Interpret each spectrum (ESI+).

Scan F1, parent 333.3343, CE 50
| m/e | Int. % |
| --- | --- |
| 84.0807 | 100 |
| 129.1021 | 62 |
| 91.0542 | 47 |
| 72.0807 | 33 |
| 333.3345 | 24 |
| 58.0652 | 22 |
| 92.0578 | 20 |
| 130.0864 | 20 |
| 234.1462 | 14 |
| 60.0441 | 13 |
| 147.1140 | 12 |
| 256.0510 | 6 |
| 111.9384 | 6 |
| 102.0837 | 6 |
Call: Benzyl-dimethyl-tetradecylammonium, CCCCCCCCCCCCCC[N+](C)(C)Cc1ccccc1 or a close isomer (C23H42N, [M]+). Likely class: Benzene and substituted derivatives. The selected precursor is its M+1 isotope peak. The spectrum may be mixed. Observed at 13.2 min.

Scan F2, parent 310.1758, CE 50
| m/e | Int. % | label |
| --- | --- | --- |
| 84.0807 | 100 | C5H10N+ |
| 129.1021 | 5 | C6H13N2O+ (C9H11NO3 lost) |
| 56.0495 | 3 |  |
| 147.1129 | 3 |  |
| 136.0755 | 2 |  |
Call: Tentatively H-Lys-Tyr-OH, NCCCCC(N)C(=O)NC(Cc1ccc(O)cc1)C(=O)O or a related isomer (C15H23N3O4, [M+H]+). Likely class: Carboxylic acids and derivatives. Observed at 13.2 min.
Ranked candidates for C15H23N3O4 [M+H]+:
  47% H-Lys-Tyr-OH, NCCCCC(N)C(=O)NC(Cc1ccc(O)cc1)C(=O)O
  7% tyrosyllysine, NCCCCC(NC(=O)C(N)Cc1ccc(O)cc1)C(=O)O
  46% other

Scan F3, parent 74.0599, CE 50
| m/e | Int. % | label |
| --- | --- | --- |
| 74.0600 | 100 | C3H8NO+ precursor |
| 56.0494 | 85 | C3H6N+ (H2O lost) |
| 57.0335 | 32 | C3H5O+ (NH3 lost) |
| 43.1445 | 9 |  |
| 45.1755 | 7 |  |
| 50.8562 | 7 |  |
Call: Likely formula C3H7NO ([M+H]+, ion C3H8NO+). Observed at 13.2 min.
Ranked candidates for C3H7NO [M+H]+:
  39% Aminoacetone, CC(=O)CN
  9% Propanamide, CCC(N)=O
  3% 2-aminoprop-2-en-1-ol, C=C(N)CO
  49% other

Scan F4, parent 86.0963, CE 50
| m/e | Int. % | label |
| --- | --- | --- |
| 86.0964 | 100 | C5H12N+ precursor |
| 69.0698 | 4 | C5H9+ (NH3 lost) |
| 41.0385 | 1 | C3H5+ (C2H7N lost) |
Call: Ion formula C5H12N+; adduct and structure open. Possibly formed in the source. Observed at 13.3 min.

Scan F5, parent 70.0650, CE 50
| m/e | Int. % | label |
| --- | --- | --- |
| 70.0651 | 100 | C4H8N+ precursor |
| 41.0384 | 1 | C3H5+ (CH3N lost) |
| 43.0541 | 1 | C3H7+ (HCN lost) |
| 68.0494 | 1 |  |
Call: Ion formula C4H8N+; adduct and structure open. Possibly formed in the source. Observed at 13.3 min.

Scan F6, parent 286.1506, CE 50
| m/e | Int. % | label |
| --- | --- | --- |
| 137.1072 | 100 | C8H13N2+ (C3H7N3O4 lost) |
| 114.1027 | 60 | C5H12N3+ (C6H8N2O4 lost) |
| 183.1133 | 56 | C9H15N2O2+ (C2H5N3O2 lost) |
| 72.0808 | 41 | C4H10N+ |
| 97.0760 | 22 | C5H9N2+ (C6H11N3O4 lost) |
| 70.0652 | 18 | C4H8N+ |
| 181.0972 | 13 | C9H13N2O2+ (C2H7N3O2 lost) |
| 225.1346 | 13 | C10H17N4O2+ (CH3NO2 lost) |
| 135.0912 | 11 | C8H11N2+ (C3H9N3O4 lost) |
| 268.1424 | 11 |  |
| 55.0543 | 10 | C4H7+ |
| 129.0664 | 9 | C5H9N2O2+ (C6H11N3O2 lost) |
| 131.9376 | 9 |  |
| 233.9034 | 9 |  |
| 227.1022 | 8 | C10H15N2O4+ (CH5N3 lost) |
Call: Ion formula probably C11H20N5O4+. Observed at 13.3 min.

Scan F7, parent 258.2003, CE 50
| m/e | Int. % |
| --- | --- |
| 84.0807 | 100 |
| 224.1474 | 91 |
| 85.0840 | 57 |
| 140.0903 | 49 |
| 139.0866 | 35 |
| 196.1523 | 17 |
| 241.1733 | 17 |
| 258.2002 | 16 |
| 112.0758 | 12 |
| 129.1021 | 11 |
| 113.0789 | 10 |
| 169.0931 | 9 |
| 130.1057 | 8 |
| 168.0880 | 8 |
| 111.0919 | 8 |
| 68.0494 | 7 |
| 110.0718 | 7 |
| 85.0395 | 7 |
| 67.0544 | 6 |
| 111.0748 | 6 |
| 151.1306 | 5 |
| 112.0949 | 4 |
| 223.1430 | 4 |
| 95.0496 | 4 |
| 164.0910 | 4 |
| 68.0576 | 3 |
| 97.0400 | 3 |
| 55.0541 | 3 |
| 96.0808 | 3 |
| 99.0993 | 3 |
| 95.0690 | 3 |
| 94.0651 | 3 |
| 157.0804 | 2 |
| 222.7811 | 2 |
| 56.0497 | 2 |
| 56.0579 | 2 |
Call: Ion formula probably C12H25N4O2+. The selected precursor is its M+1 isotope peak. Observed at 13.3 min.

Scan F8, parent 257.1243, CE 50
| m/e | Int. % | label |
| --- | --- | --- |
| 84.0807 | 100 | C5H10N+ (C5H7N3O4 lost) |
| 223.1440 | 70 |  |
| 139.0865 | 54 | C7H11N2O+ (C3H6N2O3 lost) |
| 112.0756 | 14 | C6H10NO+ (C4H7N3O3 lost) |
| 129.1020 | 13 | C6H13N2O+ (C4H4N2O3 lost) |
| 240.1706 | 12 |  |
| 195.1493 | 12 |  |
| 110.0712 | 9 | C5H8N3+ (C5H9NO4 lost) |
| 111.0916 | 9 | C6H11N2+ (C4H6N2O4 lost) |
| 67.0542 | 8 | C5H7+ (C5H10N4O4 lost) |
| 168.0892 | 7 |  |
| 85.0396 | 6 | C3H5N2O+ (C7H12N2O3 lost) |
| 156.0769 | 6 | C6H10N3O2+ (C4H7NO2 lost) |
| 150.1277 | 5 |  |
| 68.0492 | 5 | C4H6N+ (C6H11N3O4 lost) |
| 167.0809 | 5 | C8H11N2O2+ (C2H6N2O2 lost) |
| 94.0649 | 4 |  |
| 96.0806 | 3 |  |
| 97.0397 | 3 |  |
| 82.0649 | 2 |  |
| 85.0647 | 2 |  |
| 239.1871 | 2 |  |
| 113.0343 | 2 |  |
| 222.1602 | 2 |  |
| 101.1071 | 2 |  |
| 223.1158 | 2 |  |
| 98.0962 | 2 |  |
Call: Likely formula C10H16N4O4 ([M+H]+, ion C10H17N4O4+). Likely class: Carboxylic acids and derivatives. This scan alone may not settle the call. The spectrum may be mixed. Observed at 13.3 min.
Ranked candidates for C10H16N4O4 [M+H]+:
  21% Thr-His, CC(O)C(N)C(=O)NC(Cc1cnc[nH]1)C(=O)O
  79% other

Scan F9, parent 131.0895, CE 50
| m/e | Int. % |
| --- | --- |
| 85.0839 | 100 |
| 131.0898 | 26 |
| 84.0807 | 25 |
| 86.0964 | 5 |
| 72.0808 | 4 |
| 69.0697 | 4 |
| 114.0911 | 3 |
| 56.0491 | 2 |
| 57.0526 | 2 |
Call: Ion formula C6H12NO2+; adduct and structure open. The selected precursor is its M+1 isotope peak. Observed at 13.3 min.

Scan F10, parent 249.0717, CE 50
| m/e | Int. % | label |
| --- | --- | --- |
| 74.0235 | 100 | C2H4NO2+ (C6H9NO5 lost) |
| 70.0287 | 78 | C3H4NO+ (C5H9NO6 lost) |
| 88.0397 | 70 | C3H6NO2+ (C5H7NO5 lost) |
| 134.0449 | 33 | C4H8NO4+ (C4H5NO3 lost) |
| 72.0806 | 22 | C4H10N+ (C4H3NO7 lost) |
| 116.0346 | 19 | C4H6NO3+ (C4H7NO4 lost) |
| 88.0460 | 16 |  |
Call: Tentatively Aspartyl-Aspartate, NC(CC(=O)O)C(=O)NC(CC(=O)O)C(=O)O or a related isomer (C8H12N2O7, [M+H]+). Likely class: Carboxylic acids and derivatives. Observed at 13.3 min.
Ranked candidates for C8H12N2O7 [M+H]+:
  56% Aspartyl-Aspartate, NC(CC(=O)O)C(=O)NC(CC(=O)O)C(=O)O
  4% 2-((S)-3-Amino-3-carboxypropanamido)succinic acid, NC(CC(=O)NC(CC(=O)O)C(=O)O)C(=O)O
  3% NC(CC(=O)OC(=O)C(N)CC(=O)O)C(=O)O
  37% other

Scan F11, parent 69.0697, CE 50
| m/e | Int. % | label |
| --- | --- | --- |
| 41.0385 | 100 | C3H5+ (C2H4 lost) |
| 69.0698 | 18 | C5H9+ precursor |
| 42.0339 | 4 |  |
| 65.0706 | 3 |  |
| 51.8732 | 3 |  |
Call: Ion formula C5H9+; adduct and structure open. This scan alone may not settle the call. Observed at 13.3 min.

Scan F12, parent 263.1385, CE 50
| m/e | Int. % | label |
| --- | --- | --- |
| 70.0650 | 100 | C4H8N+ (C10H11NO3 lost) |
| 228.4055 | 21 |  |
| 228.4376 | 11 |  |
Call: Likely formula C14H18N2O3 ([M+H]+, ion C14H19N2O3+). This scan alone may not settle the call. Observed at 13.3 min.
Ranked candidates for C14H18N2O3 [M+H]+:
  29% Prolylyphenylalanine, O=C(O)C(Cc1ccccc1)NC(=O)C1CCCN1
  71% other

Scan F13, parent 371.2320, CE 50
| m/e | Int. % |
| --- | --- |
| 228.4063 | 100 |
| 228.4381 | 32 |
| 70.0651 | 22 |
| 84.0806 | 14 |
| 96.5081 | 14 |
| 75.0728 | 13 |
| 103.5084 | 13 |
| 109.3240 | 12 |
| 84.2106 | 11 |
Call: Ion formula probably C22H31N2O3+. This scan alone may not settle the call. Some main peaks are unassigned, so the spectrum may be mixed. Observed at 13.3 min.

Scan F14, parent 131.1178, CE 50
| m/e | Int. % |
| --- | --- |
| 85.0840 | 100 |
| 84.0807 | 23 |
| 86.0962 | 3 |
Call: Likely formula C6H14N2O ([M+H]+, ion C6H15N2O+). Some main peaks are unassigned, so the spectrum may be mixed. The spectrum may be mixed. Observed at 13.3 min.

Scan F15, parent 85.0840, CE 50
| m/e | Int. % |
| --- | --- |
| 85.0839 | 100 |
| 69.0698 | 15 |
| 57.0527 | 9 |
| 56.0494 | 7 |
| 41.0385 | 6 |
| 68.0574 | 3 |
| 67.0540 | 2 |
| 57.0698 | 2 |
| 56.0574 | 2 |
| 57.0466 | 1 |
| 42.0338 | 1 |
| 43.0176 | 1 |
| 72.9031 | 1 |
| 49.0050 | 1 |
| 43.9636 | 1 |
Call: Ion formula C5H10N+; adduct and structure open. The selected precursor is its M+1 isotope peak. Observed at 13.3 min.

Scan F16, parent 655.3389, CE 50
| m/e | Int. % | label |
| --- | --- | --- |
| 70.0650 | 100 | C4H8N+ |
| 655.3441 | 17 | C28H47N8O10+ precursor |
| 511.2875 | 11 | C23H39N6O7+ (C5H8N2O3 lost) |
| 244.1671 | 9 |  |
| 332.8726 | 9 |  |
| 127.0862 | 8 | C6H11N2O+ |
| 86.0597 | 7 | C4H8NO+ |
| 218.0578 | 7 |  |
| 84.0807 | 7 | C5H10N+ |
| 133.1747 | 6 |  |
| 140.8479 | 6 |  |
Call: Ion formula probably C28H47N8O10+. Likely class: Polypeptides. Observed at 13.3 min.

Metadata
Organism or sample type: Escherichia coli
Mass spectrometer: Thermo Orbitrap Exploris 240
Strain: clinical isolate
Material: culture supernatant
Dose: 4x MIC
Time: 4 h
Study: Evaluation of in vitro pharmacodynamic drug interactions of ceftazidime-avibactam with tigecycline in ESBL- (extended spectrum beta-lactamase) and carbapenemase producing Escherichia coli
